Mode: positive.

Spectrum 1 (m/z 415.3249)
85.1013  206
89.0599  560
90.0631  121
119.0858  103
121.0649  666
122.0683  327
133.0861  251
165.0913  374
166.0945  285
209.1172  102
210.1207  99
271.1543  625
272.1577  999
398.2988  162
Ion C23H44NO5+, likely [M+NH4]+ of C23H40O5; structure open. Class: Benzene and substituted derivatives. The selected precursor is its M+1 isotope peak. RT 637 s.

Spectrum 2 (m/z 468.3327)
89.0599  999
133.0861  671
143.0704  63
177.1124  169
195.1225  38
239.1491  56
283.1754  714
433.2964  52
Ion formula probably C26H46NO6+. RT 643 s.
Peaks: m/z 143.0704 C7H11O3+; m/z 239.1491 C10H23O6+; m/z 433.2964 C26H41O5+ loss of H2O + NH3

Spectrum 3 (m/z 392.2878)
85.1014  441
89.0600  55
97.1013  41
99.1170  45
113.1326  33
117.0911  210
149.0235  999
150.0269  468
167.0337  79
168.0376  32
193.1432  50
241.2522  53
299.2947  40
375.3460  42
Low-mass fragments fit 117.0911 C6H13O2+, 89.0600 C4H9O2+, 85.1014 C6H13+. RT 706 s.

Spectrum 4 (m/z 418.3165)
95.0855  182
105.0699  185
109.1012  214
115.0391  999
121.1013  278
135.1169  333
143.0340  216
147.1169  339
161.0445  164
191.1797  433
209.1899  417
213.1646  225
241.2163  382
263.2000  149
Ion C22H44NO6+, likely [M+NH4]+ of C22H40O6; structure open. Class: Fatty Acyls. A better scan would help confirm this. RT 642 s.
Peaks: m/z 95.0855 C7H11+; m/z 105.0699 C8H9+; m/z 109.1012 C8H13+; m/z 115.0391 C5H7O3+; m/z 121.1013 C9H13+; m/z 135.1169 C10H15+; m/z 143.0340 C6H7O4+; m/z 147.1169 C11H15+; m/z 161.0445 C6H9O5+; m/z 191.1797 C14H23+; m/z 209.1899 C14H25O+; m/z 213.1646 C16H21+; m/z 241.2163 C15H29O2+

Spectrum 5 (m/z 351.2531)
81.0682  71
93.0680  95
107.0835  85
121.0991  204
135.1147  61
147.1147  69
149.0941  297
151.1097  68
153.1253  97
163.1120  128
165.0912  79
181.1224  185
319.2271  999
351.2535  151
Ion C21H35O4+, likely [M+H]+ of C21H34O4; structure open. A better scan would help confirm this. RT 629 s.
Peaks: m/z 163.1120 C11H15O+; m/z 165.0912 C10H13O2+; m/z 181.1224 C11H17O2+; m/z 319.2271 C20H31O3+ loss of CH4O; m/z 351.2535 C21H35O4+ precursor

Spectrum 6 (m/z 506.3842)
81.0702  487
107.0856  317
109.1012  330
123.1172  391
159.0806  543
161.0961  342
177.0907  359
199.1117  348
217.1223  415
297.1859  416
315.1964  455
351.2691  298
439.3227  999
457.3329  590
Ion C30H52NO5+, likely [M+NH4]+ of C30H48O5; structure open. RT 631 s.
Peaks: m/z 81.0702 C6H9+; m/z 107.0856 C8H11+; m/z 109.1012 C8H13+; m/z 123.1172 C9H15+; m/z 159.0806 C11H11O+; m/z 161.0961 C11H13O+; m/z 177.0907 C11H13O2+; m/z 199.1117 C14H15O+; m/z 217.1223 C14H17O2+

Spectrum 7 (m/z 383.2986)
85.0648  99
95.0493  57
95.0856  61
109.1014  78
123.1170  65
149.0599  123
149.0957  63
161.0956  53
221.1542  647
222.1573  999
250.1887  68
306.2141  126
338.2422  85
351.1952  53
Ion formula probably C22H40NO4+. The selected precursor is its M+1 isotope peak. RT 649 s.

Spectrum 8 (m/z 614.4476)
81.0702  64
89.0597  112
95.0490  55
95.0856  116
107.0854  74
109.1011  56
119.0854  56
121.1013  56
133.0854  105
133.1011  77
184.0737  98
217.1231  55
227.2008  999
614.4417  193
[M+NH4]+ of C30H60O11; a weak lead is CCCCCCCCCCCC(=O)OCCOCCOCCOCCOCCOCCOCCOCCOCCO or something close to it. RT 628 s.
Possible structures for C30H60O11 [M+NH4]+ (probability): CCCCCCCCCCCC(=O)OCCOCCOCCOCCOCCOCCOCCOCCOCCO: 0.69; something else: 0.31
Peaks: m/z 81.0702 C6H9+; m/z 89.0597 C4H9O2+; m/z 95.0490 C6H7O+; m/z 95.0856 C7H11+; m/z 107.0854 C8H11+; m/z 109.1011 C8H13+; m/z 119.0854 C9H11+; m/z 121.1013 C9H13+; m/z 133.0854 C6H13O3+; m/z 133.1011 C10H13+; m/z 217.1231 C14H17O2+; m/z 227.2008 C14H27O2+; m/z 614.4417 C30H64NO11+ precursor

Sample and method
Source given for the study: Ocean Environmental Samples
Acquired on: Q Exactive
Method: Q Exactive LC-MS
Title: 220420 PlumesBlooms EnvMetabOrbi
Accession: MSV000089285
